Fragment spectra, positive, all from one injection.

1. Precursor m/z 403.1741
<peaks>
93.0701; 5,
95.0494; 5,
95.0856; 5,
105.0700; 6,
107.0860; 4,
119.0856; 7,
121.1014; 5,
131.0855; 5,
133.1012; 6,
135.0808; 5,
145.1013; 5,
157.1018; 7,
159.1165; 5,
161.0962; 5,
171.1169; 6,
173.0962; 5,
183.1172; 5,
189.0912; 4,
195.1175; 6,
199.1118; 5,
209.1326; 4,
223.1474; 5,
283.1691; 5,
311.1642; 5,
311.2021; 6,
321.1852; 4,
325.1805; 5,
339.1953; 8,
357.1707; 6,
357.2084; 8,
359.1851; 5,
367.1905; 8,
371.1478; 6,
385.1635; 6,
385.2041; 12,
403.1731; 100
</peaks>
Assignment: Losses from the precursor: H2O to 385.1635, CH4O to 371.1478, CO2 to 359.1851. Ion formula probably C22H27O7+. This scan alone may not settle the call. (p = 0.76). Eluted at 469 s.

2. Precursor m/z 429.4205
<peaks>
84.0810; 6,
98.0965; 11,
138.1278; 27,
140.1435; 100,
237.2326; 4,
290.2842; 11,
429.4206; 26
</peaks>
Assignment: Peaks explained: 290.2842 C20H36N+, 140.1435 C9H18N+, 138.1278 C9H16N+, 98.0965 C6H12N+. Tentatively CC(C)=CCNCCCCN(CC=C(C)C)CC1C(C)=CCC2C(C)(C)CCCC12C or a related isomer (C29H52N2, [M+H]+). (p = 0.51). Eluted at 493 s.
Chance of each structure for C29H52N2 [M+H]+: CC(C)=CCNCCCCN(CC=C(C)C)CC1C(C)=CCC2C(C)(C)CCCC12C: 0.43; something else: 0.57

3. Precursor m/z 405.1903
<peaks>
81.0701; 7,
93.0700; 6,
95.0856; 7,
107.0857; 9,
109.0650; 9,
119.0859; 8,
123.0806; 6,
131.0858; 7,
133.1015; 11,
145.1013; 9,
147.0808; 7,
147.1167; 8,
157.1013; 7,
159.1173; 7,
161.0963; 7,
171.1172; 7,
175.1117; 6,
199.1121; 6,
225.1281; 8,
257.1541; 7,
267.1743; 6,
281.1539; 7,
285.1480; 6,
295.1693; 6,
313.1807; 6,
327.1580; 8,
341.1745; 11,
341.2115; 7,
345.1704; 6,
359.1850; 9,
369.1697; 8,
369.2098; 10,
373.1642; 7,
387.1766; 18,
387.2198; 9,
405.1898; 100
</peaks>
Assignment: Losses from the precursor: 2 H2O to 369.1697, CH2O2 to 359.1850, CH2O2 + H2O to 341.1745, C6H12O6 to 225.1281. Assigned ions: 341.1745 C21H25O4+, 133.1015 C10H13+. Likely formula C22H28O7 ([M+H]+, ion C22H29O7+). (p = 0.86). Eluted at 475 s.

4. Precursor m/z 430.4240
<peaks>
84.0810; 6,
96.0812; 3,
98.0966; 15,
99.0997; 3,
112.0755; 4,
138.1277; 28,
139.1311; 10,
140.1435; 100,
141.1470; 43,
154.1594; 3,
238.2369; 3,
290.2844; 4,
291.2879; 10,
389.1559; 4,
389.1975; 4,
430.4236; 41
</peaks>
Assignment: Likely formula C29H52N2 ([M+H]+, ion C29H53N2+). What was isolated is the M+1 isotope of that ion. (p = 0.85). Eluted at 487 s.

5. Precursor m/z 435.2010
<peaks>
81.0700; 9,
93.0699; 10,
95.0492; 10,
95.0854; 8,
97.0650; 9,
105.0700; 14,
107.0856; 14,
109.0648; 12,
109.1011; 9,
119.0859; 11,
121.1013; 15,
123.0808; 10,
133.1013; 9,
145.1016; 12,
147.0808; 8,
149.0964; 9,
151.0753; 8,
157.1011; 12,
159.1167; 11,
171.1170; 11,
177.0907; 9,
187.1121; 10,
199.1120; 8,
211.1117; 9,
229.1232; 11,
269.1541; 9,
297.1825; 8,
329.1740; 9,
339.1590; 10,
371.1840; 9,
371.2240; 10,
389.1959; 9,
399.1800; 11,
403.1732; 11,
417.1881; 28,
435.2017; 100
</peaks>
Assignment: Losses from the precursor: 2 H2O to 399.1800, CH2O2 to 389.1959. Fragments: 145.1016 C11H13+, 121.1013 C9H13+, 107.0856 C8H11+, 105.0700 C8H9+. Ion formula probably C23H31O8+. (p = 0.81). Eluted at 470 s.

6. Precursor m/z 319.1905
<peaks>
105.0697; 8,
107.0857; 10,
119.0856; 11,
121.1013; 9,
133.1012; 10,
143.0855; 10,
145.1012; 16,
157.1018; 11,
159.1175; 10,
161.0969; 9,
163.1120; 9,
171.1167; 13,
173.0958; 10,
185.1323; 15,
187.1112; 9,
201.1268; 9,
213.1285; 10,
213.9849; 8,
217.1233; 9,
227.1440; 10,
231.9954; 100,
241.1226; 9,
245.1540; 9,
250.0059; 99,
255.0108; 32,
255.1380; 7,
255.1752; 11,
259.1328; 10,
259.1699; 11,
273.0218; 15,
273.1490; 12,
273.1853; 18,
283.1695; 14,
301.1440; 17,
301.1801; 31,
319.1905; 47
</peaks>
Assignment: Losses from the precursor: H2O to 301.1801, 2 H2O to 283.1695, CH2O2 to 273.1853, C2H6O to 273.1490. Main product ions: 301.1801 C19H25O3+, 273.1853 C18H25O2+, 185.1323 C14H17+, 145.1012 C11H13+. Ion formula C19H27O4+; adduct and structure open. Eluted at 503 s.

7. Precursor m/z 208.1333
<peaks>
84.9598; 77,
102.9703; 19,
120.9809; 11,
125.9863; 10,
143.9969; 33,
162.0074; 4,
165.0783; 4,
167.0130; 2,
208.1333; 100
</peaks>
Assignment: Ion formula probably C12H18NO2+. Some main peaks are unassigned, so the spectrum may be mixed. Eluted at 489 s.

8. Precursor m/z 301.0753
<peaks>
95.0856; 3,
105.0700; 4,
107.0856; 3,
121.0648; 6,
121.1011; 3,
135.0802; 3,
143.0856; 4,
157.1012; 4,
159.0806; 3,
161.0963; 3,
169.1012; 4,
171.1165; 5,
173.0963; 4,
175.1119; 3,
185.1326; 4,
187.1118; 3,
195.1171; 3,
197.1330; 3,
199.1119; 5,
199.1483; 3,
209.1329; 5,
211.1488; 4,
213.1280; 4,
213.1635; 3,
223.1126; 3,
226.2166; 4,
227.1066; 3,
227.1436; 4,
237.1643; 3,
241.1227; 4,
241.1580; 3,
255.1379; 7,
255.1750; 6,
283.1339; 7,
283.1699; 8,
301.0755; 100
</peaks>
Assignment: Probably not a sample metabolite as such: calcium adduct ion, CaC12H20NO3Cl+. (p = 0.50). Eluted at 506 s.

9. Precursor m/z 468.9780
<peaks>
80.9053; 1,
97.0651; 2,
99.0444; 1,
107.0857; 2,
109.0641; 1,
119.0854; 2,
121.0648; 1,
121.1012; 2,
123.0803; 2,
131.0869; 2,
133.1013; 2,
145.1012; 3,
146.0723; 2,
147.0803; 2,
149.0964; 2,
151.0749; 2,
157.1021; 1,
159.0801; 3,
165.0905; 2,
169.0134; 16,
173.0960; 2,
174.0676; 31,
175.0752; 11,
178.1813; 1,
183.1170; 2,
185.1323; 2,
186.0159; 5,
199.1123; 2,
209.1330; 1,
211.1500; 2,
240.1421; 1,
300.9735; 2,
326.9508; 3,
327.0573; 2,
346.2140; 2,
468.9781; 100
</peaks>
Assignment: Low-mass fragments fit 159.0801 C11H11O+, 149.0964 C10H13O+, 145.1012 C11H13+, 133.1013 C10H13+, 123.0803 C8H11O+, 121.1012 C9H13+, 119.0854 C9H11+, 107.0857 C8H11+. No formula scored well. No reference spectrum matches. Eluted at 493 s.

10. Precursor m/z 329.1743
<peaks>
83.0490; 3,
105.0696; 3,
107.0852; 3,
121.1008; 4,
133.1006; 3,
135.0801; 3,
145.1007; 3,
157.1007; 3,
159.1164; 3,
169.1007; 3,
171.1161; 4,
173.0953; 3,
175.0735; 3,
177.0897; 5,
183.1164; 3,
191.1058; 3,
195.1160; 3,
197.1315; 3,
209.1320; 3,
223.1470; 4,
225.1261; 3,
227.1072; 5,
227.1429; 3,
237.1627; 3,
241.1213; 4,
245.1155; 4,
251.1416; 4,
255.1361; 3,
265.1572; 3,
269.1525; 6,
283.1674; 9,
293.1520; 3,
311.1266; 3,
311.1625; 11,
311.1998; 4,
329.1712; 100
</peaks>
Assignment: Losses from the precursor: C2H4O2 to 269.1525, C5H8O4 to 197.1315, C6H10O4 to 183.1164. Low-mass fragments fit 135.0801 C9H11O+, 107.0852 C8H11+, 105.0696 C8H9+, 83.0490 C5H7O+. No formula scored well. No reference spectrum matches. Eluted at 495 s.

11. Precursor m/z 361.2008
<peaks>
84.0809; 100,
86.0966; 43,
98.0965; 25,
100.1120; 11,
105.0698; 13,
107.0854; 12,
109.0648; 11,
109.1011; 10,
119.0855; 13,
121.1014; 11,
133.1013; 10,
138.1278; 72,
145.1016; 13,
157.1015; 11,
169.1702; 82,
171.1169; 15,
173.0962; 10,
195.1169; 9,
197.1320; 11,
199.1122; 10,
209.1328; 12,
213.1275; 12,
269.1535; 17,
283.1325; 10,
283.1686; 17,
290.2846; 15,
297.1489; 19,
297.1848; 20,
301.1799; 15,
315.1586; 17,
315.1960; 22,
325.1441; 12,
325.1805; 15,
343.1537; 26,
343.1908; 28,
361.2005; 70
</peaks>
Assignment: Losses from the precursor: H2O to 343.1908, CH2O2 to 315.1960, C2H6O to 315.1586, CH2O2 + H2O to 297.1848. Low-mass fragments fit 171.1169 C13H15+, 169.1702 C10H21N2+, 138.1278 C9H16N+, 119.0855 C9H11+, 105.0698 C8H9+, 98.0965 C6H12N+, 86.0966 C5H12N+, 84.0809 C5H10N+. Possible markers: 86.0966 (leucine or isoleucine immonium), 84.0809 (lysine or pipecolate immonium). No formula scored well. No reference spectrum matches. Eluted at 495 s.

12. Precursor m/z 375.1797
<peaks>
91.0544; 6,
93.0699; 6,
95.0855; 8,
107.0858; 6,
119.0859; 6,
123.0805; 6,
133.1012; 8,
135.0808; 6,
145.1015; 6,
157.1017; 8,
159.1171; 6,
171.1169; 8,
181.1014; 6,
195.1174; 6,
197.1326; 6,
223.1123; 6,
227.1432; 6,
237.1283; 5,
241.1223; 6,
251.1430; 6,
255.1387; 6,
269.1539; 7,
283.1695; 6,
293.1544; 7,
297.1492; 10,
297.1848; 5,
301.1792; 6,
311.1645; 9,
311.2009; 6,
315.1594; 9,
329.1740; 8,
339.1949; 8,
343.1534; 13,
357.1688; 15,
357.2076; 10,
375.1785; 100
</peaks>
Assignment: Losses from the precursor: H2O to 357.1688, CH4O to 343.1534, C2H4O2 to 315.1594, CH2O2 + H2O to 311.1645. Peaks explained: 343.1534 C20H23O5+, 315.1594 C19H23O4+, 311.1645 C20H23O3+, 297.1492 C19H21O3+. Ion formula probably C21H27O6+. (p = 0.81). Eluted at 493 s.

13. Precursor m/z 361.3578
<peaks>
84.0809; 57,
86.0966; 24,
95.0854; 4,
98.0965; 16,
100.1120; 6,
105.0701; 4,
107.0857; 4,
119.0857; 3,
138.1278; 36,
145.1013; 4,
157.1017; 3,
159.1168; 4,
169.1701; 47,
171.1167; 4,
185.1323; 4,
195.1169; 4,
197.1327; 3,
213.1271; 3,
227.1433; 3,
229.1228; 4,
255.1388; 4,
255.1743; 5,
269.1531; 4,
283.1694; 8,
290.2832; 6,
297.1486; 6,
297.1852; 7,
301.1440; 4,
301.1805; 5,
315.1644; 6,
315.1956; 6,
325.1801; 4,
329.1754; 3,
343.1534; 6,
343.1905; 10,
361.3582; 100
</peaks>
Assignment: Ion formula probably C24H45N2+. This spectrum alone may not be enough to confirm it. (p = 0.51). Eluted at 492 s.

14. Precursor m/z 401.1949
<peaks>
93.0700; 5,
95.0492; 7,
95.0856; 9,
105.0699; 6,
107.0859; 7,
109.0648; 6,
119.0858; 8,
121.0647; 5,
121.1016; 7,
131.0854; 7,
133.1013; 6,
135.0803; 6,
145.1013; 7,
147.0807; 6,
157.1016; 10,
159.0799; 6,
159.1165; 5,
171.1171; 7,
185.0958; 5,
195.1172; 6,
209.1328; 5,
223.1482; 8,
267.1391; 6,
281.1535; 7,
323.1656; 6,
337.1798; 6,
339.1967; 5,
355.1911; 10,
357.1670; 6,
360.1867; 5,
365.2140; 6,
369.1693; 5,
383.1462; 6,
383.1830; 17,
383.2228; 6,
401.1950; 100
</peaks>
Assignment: Losses from the precursor: CH4O to 369.1693, CH2O2 + H2O to 337.1798. Likely formula C23H28O6 ([M+H]+, ion C23H29O6+). This scan alone may not settle the call. (p = 0.75). Eluted at 479 s.
Chance of each structure for C23H28O6 [M+H]+: CC12CCC(=O)C=C1CC(C(=O)O)C1C3CCC4(CCC(=O)O4)C3(C)CC3OC312: 0.21; CC12CC3OC34C(C3CC5(CC(=O)CCC54C)OC3=O)C1CCC21CCC(=O)O1: 0.12; CC12CCC(=O)C=C1CC(C(=O)O)C1C2C(=O)CC2(C)C1CCC21CCC(=O)O1: 0.06; CC12CCC(=O)C=C1C(O)C1C(=O)OC23CCC2(C)C(CCC24CCC(=O)O4)C13: 0.03; CC12CCC(=O)C=C1CC(C(=O)O)C1C2=CC(O)C2(C)C1CCC21CCC(=O)O1: 0.03; something else: 0.55

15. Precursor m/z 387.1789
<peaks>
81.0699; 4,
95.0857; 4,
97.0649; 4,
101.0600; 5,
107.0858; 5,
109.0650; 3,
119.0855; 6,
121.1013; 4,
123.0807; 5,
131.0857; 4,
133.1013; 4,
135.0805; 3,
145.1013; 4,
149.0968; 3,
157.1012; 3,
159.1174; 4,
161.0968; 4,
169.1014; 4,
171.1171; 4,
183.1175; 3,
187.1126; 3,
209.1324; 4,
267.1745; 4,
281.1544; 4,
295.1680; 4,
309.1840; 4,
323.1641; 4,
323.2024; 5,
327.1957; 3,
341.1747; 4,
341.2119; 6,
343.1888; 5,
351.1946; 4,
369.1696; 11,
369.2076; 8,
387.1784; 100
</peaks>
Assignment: Losses from the precursor: H2O to 369.1696, CO2 to 343.1888, CH2O2 to 341.1747, CH2O2 + H2O to 323.1641. Likely formula C20H28O6 ([M+Na]+, ion C20H28NaO6+). This scan alone may not settle the call. (p = 0.75). Eluted at 494 s.

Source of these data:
Source given for the study: environmental samples
MS platform: Q Exactive
Study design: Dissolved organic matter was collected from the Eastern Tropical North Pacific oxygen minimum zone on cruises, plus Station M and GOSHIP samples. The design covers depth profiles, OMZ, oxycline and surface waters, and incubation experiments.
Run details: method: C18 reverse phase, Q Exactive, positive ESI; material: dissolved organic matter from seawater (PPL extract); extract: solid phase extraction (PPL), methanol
Data set: Lab ETNP 2017 and 2018
Tags: DOM, marine metabolomes
MassIVE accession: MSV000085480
